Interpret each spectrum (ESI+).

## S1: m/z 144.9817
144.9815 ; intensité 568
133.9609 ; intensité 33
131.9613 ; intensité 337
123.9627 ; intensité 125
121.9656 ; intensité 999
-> Likely inorganic or metal-containing ion. Elutes at 378 s.

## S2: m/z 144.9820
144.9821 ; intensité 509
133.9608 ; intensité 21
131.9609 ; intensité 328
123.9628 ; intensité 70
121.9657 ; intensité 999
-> Likely inorganic or metal-containing ion. Elutes at 379 s.

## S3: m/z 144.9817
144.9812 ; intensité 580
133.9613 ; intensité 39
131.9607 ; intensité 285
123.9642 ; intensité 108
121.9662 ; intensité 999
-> Likely inorganic or metal-containing ion. Elutes at 379 s.

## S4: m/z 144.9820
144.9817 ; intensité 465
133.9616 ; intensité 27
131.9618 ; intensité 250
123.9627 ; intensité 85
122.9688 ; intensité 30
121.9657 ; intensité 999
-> Likely inorganic or metal-containing ion. Elutes at 380 s.

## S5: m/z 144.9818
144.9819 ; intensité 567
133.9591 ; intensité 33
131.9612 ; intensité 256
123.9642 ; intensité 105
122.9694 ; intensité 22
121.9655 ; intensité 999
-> Likely inorganic or metal-containing ion. Elutes at 381 s.

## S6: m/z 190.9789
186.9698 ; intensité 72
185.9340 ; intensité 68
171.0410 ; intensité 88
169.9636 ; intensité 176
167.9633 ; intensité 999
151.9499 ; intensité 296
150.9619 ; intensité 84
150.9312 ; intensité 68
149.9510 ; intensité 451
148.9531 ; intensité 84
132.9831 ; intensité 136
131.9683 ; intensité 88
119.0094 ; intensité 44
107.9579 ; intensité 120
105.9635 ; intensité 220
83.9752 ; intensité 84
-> Likely inorganic or metal-containing ion. Elutes at 382 s.

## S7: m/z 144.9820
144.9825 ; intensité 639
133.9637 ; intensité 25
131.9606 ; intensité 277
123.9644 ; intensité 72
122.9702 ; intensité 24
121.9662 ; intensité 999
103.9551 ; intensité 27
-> Likely inorganic or metal-containing ion. Elutes at 383 s.

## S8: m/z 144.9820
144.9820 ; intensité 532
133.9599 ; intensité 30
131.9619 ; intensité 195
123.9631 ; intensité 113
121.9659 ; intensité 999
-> Likely inorganic or metal-containing ion. Elutes at 384 s.

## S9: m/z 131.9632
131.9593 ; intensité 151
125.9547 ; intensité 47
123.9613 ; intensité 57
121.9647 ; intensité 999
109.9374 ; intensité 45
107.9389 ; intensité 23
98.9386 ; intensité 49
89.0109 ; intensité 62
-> Likely iron adduct ion: FeC4H5Na+. This scan alone may not settle the call. Elutes at 384 s.

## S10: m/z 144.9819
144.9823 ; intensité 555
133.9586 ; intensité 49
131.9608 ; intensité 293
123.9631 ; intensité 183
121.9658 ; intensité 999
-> Likely inorganic or metal-containing ion. Elutes at 385 s.

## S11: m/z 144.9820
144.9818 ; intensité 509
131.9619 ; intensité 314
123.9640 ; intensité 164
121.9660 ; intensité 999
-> Likely inorganic or metal-containing ion. Elutes at 387 s.

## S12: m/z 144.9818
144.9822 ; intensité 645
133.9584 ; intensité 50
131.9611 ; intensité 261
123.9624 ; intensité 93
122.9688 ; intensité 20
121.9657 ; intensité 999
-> Likely inorganic or metal-containing ion. Elutes at 387 s.

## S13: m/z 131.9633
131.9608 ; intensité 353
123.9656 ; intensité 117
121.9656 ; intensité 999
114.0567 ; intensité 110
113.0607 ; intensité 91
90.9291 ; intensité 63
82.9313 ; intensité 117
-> Likely inorganic or metal-containing ion. This scan alone may not settle the call. Elutes at 388 s.

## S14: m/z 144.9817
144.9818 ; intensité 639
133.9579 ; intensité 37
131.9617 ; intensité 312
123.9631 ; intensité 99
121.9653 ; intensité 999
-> Likely inorganic or metal-containing ion. Elutes at 388 s.

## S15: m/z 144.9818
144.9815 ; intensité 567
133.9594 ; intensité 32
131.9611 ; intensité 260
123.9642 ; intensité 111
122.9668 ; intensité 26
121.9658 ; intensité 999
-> Likely inorganic or metal-containing ion. Elutes at 390 s.

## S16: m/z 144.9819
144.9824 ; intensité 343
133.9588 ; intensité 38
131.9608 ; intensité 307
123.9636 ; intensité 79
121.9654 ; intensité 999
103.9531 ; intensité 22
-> Likely inorganic or metal-containing ion. Elutes at 391 s.

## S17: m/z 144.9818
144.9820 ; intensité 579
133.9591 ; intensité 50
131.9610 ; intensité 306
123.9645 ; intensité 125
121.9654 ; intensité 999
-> Likely inorganic or metal-containing ion. Elutes at 392 s.

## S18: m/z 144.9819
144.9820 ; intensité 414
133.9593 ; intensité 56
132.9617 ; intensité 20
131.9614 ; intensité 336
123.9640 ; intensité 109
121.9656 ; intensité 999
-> Likely inorganic or metal-containing ion. Elutes at 393 s.

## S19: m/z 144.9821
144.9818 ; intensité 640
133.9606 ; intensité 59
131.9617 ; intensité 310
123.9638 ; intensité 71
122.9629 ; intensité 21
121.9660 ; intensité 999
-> Likely inorganic or metal-containing ion. Elutes at 394 s.

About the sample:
Species: Citrus sinensis
Mass spectrometer: maXis 4G
Extract: ethanol
Material: leaf
Strain: Valencia orange
Data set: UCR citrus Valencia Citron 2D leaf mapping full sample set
